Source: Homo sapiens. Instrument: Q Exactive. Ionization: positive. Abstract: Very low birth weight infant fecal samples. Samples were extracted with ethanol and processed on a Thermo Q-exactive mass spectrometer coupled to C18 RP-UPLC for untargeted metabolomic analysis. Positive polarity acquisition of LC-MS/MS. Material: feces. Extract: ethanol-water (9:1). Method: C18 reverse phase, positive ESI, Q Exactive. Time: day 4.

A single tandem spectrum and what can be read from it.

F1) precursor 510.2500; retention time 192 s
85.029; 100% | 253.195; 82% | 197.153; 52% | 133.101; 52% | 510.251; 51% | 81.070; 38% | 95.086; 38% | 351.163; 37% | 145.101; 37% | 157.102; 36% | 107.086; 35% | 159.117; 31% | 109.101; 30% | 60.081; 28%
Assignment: Ranked ion formulas (unconfirmed): C29H36NO7+ (score 0.63, explains 91%). If C29H36NO7+: fragment formulas: 253.195 C19H25+, 197.153 C12H21O2+, 159.117 C12H15+, 157.102 C12H13+, 145.101 C11H13+, 133.101 C10H13+, 109.101 C8H13+, 107.086 C8H11+, 95.086 C7H11+, 85.029 C4H5O2+, 81.070 C6H9+, 60.081 C3H10N+. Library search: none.
